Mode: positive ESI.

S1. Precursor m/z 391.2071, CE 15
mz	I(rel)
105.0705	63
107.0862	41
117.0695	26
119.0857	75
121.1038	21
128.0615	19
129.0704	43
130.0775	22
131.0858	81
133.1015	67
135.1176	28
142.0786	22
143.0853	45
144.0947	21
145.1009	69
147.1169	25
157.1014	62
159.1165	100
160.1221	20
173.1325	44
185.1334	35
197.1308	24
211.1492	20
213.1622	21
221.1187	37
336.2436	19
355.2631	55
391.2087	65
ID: Small ions: 173.1325 C13H17+, 159.1165 C12H15+, 157.1014 C12H13+, 147.1169 C11H15+, 145.1009 C11H13+, 143.0853 C11H11+, 135.1176 C10H15+, 133.1015 C10H13+, 131.0858 C10H11+, 129.0704 C10H9+, 119.0857 C9H11+, 117.0695 C9H9+, 107.0862 C8H11+, 105.0705 C8H9+. Ranked ion formulas (unconfirmed): C20H32NaO6+ (90% of fragment height). RT 11.2 min.

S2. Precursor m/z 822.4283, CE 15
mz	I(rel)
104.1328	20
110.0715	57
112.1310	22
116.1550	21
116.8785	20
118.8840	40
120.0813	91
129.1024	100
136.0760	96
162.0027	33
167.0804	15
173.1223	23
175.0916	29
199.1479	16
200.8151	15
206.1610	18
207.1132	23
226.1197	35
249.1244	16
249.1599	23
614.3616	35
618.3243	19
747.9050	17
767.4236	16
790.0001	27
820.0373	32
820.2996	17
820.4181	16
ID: Small ions: 136.0760 C8H10NO+, 129.1024 C6H13N2O+, 120.0813 C8H10N+, 110.0715 C5H8N3+. Commonly read as 136.0760 (tyrosine immonium), 120.0813 (phenylalanine immonium), 110.0715 (histidine immonium), though other structures fit. The spectrum may be mixed. RT 10.7 min.

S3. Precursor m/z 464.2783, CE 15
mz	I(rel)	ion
105.0703	32	C8H9+
119.0855	32	C9H11+
126.0222	99	C2H8NO3S+
128.0181	30
131.0858	26	C10H11+
133.1013	24	C10H13+
143.0851	33	C11H11+
145.1013	38	C11H13+
157.1009	51	C12H13+
158.1045	32
159.1166	38	C12H15+
171.1165	33	C13H15+
183.1164	35	C14H15+
184.1204	26
185.1321	38	C14H17+
186.1360	26
199.1477	39	C15H19+
200.1515	30
209.1322	59	C16H17+
210.1355	61
213.1639	27	C16H21+
227.1424	33	C16H19O+
228.1462	30
319.2406	34
320.2446	68
337.2513	46
338.2551	100
339.2597	28
ID: Best ion formula, uncertain: C26H42NO4S+. This scan alone may not settle the call. RT 10.9 min.

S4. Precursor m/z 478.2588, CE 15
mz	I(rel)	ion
105.0688	25
119.0854	27	C9H11+
126.0218	100	C2H8NO3S+
131.0862	33	C10H11+
133.1004	30	C10H13+
143.0829	18
145.1017	30	C11H13+
147.1169	30	C11H15+
157.0999	42
159.1165	57	C12H15+
161.1310	19
169.1034	27
173.1336	37	C13H17+
177.1279	17	C12H17O+
183.1160	20
197.1313	25
199.1492	34	C15H19+
208.0641	21	C7H14NO4S+
209.1342	30
223.1465	26
319.2409	23
335.2309	23
335.2400	26	C21H35OS+
337.2502	25
353.2467	30	C24H33O2+
355.2601	44
460.2507	23	C26H38NO4S+
478.2589	26	C26H40NO5S+ precursor
ID: Tentatively 7-oxo-taurodeoxycholate, CC(CCC(=O)NCCS(=O)(=O)O)C1CCC2C3C(=O)CC4CC(O)CCC4(C)C3CC(O)C12C or a related isomer (C26H43NO7S, [M+H-2H2O]+). Class: Steroids and steroid derivatives. Another ion of the same compound would help confirm this. RT 10.6 min.

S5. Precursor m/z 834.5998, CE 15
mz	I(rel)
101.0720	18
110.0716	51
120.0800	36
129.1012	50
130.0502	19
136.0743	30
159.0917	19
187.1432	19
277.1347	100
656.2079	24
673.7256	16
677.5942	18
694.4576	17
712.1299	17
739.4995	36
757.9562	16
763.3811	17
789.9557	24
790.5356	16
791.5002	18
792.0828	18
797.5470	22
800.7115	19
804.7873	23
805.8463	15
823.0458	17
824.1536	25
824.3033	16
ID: Small ions: 159.0917 C10H11N2+, 130.0502 C5H8NO3+, 110.0716 C5H8N3+. Commonly read as 159.0917 (tryptophan immonium), 110.0716 (histidine immonium), though other structures fit. The spectrum may be mixed. RT 11.0 min.

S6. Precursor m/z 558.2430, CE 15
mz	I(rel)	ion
177.1280	1	C12H17O+
250.1234	1	C17H16NO+
255.1373	1	C17H19O2+
324.1962	1	C21H26NO2+
379.4264	1
382.7735	1
520.2293	1	C28H35NNaO7+
540.2362	6	C31H35NNaO6+
541.2383	1
541.3649	1
542.2464	1
558.2438	100	C31H37NNaO7+ precursor
ID: Best ion formula, uncertain: C31H37NNaO7+. RT 10.7 min.
Candidates for C31H37NO7 [M+Na]+, with the chance of each: CC(=CC=CC(C)C=C(C)C(=O)C1C2C(CC(C)C)C(=O)NC23CC1(O)c1cc(O)c(C)cc1C3=O)C(=O)O 0.12 | not listed 0.88

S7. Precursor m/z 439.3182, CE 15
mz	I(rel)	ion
105.0708	51	C8H9+
107.0860	55	C8H11+
119.0502	19	C8H7O+
119.0868	100
121.1012	43	C9H13+
131.0862	58	C10H11+
133.1016	74	C10H13+
135.1173	19	C10H15+
145.1011	86	C11H13+
147.1174	55	C11H15+
157.1015	42	C12H13+
159.1156	88
161.0956	42	C11H13O+
161.1329	38	C12H17+
163.1494	24
169.1023	21	C13H13+
171.1190	29
173.1329	93	C13H17+
175.1491	35	C13H19+
185.1314	28
187.1475	84	C14H19+
189.1270	27	C13H17O+
189.1640	43	C14H21+
201.1639	31	C15H21+
203.1792	19	C15H23+
393.3182	22
421.3081	21
439.3192	66	C29H43O3+ precursor
ID: Composition C29H43O3+; not identified further. RT 11.5 min.

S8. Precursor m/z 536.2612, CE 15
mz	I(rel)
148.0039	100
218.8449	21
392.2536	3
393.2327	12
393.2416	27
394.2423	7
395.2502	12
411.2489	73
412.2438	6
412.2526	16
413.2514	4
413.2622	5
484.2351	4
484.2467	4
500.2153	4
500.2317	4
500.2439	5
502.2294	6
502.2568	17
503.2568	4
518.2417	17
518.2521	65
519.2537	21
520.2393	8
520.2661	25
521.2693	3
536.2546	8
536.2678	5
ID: Best ion formula, uncertain: C26H43NNaO7S+. Another ion of the same compound would help confirm this. RT 10.7 min.

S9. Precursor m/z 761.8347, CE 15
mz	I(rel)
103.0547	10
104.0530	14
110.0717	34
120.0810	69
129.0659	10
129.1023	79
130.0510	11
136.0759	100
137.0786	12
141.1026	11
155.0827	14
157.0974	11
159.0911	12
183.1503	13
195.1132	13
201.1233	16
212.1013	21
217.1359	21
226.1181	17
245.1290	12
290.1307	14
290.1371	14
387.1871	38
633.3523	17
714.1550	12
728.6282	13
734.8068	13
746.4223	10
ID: Small ions: 157.0974 C7H13N2O2+, 141.1026 C7H13N2O+, 136.0759 C8H10NO+, 129.1023 C6H13N2O+, 129.0659 C5H9N2O2+, 120.0810 C8H10N+, 103.0547 C8H7+. Commonly read as 136.0759 (tyrosine immonium), 120.0810 (phenylalanine immonium), though other structures fit. The spectrum may be mixed. RT 10.7 min.

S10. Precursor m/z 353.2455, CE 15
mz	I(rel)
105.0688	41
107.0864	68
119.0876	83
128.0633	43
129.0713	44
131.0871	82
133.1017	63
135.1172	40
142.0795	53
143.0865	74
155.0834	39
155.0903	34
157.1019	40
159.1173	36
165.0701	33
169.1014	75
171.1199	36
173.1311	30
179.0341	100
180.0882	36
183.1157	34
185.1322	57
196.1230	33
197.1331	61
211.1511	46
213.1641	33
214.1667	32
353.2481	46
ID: Best ion formula, uncertain: C24H33O2+. RT 11.4 min.

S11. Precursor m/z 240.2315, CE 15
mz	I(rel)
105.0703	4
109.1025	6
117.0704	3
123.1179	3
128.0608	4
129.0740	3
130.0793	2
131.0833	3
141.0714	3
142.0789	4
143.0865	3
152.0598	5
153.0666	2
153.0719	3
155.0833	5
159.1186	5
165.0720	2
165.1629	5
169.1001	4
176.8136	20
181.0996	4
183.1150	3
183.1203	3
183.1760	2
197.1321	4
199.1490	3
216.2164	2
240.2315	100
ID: Composition C15H30NO+; not identified further. This scan alone may not settle the call. RT 11.5 min.

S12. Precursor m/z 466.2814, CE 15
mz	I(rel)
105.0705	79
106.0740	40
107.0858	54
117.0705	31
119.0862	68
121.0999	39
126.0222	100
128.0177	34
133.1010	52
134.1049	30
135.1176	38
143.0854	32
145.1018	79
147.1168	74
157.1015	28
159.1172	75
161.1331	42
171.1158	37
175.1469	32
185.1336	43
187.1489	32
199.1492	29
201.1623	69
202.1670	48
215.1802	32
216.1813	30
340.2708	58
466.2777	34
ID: Small ions: 161.1331 C12H17+, 159.1172 C12H15+, 157.1015 C12H13+, 147.1168 C11H15+, 145.1018 C11H13+, 143.0854 C11H11+, 135.1176 C10H15+, 133.1010 C10H13+, 119.0862 C9H11+, 117.0705 C9H9+, 107.0858 C8H11+, 105.0705 C8H9+. RT 11.4 min.

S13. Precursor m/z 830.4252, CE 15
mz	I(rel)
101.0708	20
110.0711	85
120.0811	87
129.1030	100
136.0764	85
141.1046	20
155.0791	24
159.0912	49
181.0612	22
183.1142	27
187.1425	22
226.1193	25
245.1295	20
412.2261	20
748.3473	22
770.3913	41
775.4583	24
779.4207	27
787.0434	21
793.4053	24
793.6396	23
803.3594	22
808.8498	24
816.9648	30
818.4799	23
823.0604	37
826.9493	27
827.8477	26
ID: Small ions: 159.0912 C10H11N2+, 136.0764 C8H10NO+, 129.1030 C6H13N2O+, 120.0811 C8H10N+, 110.0711 C5H8N3+, 101.0708 C4H9N2O+. Commonly read as 159.0912 (tryptophan immonium), 136.0764 (tyrosine immonium), 120.0811 (phenylalanine immonium), though other structures fit. The spectrum may be mixed. RT 10.6 min.

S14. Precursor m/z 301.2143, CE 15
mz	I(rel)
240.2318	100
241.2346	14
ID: Composition C20H29O2+; not identified further. This scan alone may not settle the call. Some main peaks are unassigned, so the spectrum may be mixed. RT 11.4 min.

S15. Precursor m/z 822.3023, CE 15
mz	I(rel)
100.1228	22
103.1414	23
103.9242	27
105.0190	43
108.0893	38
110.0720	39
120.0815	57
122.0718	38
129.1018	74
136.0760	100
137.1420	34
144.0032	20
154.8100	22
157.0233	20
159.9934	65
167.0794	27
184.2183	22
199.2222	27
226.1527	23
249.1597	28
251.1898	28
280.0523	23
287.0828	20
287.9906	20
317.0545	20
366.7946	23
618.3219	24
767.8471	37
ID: Small ions: 136.0760 C8H10NO+, 120.0815 C8H10N+, 105.0190 C3H5O4+. Commonly read as 136.0760 (tyrosine immonium), 120.0815 (phenylalanine immonium), though other structures fit. The spectrum may be mixed. RT 10.8 min.

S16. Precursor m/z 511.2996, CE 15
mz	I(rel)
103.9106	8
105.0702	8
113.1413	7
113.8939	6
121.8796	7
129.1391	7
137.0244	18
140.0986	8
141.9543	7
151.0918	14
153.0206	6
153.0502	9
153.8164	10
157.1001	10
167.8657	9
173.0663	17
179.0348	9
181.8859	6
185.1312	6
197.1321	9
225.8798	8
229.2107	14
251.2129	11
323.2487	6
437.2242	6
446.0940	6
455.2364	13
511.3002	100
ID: Small ions: 129.1391 C7H17N2+, 105.0702 C8H9+. RT 11.1 min.

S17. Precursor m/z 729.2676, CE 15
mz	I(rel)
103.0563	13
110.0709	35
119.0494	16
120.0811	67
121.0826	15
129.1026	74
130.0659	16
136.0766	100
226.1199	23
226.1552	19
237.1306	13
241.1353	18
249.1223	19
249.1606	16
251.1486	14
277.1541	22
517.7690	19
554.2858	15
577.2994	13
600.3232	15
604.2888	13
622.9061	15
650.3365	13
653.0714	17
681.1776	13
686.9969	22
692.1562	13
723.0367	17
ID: Small ions: 136.0766 C8H10NO+, 130.0659 C9H8N+, 129.1026 C6H13N2O+, 120.0811 C8H10N+, 110.0709 C5H8N3+. Commonly read as 136.0766 (tyrosine immonium), 130.0659 (indole methylene), 120.0811 (phenylalanine immonium), though other structures fit. The spectrum may be mixed. RT 10.8 min.

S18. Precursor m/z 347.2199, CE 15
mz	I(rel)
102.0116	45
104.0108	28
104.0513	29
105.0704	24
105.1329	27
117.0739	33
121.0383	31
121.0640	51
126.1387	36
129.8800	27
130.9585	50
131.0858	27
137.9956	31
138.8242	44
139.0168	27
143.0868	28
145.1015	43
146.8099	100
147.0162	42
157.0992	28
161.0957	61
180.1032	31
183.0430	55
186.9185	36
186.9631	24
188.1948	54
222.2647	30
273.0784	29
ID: Composition C21H31O4+; not identified further. Some main peaks are unassigned, so the spectrum may be mixed. RT 11.1 min.

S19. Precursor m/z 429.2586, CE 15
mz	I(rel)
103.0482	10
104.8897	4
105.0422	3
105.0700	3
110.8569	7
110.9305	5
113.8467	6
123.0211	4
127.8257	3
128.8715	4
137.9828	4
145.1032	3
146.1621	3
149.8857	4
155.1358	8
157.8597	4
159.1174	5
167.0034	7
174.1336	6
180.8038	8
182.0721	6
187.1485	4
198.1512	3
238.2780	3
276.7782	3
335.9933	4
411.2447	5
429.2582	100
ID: Small ions: 159.1174 C12H15+, 105.0700 C8H9+. RT 11.3 min.

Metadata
Mass spectrometer: Waters SYNAPT G2-S
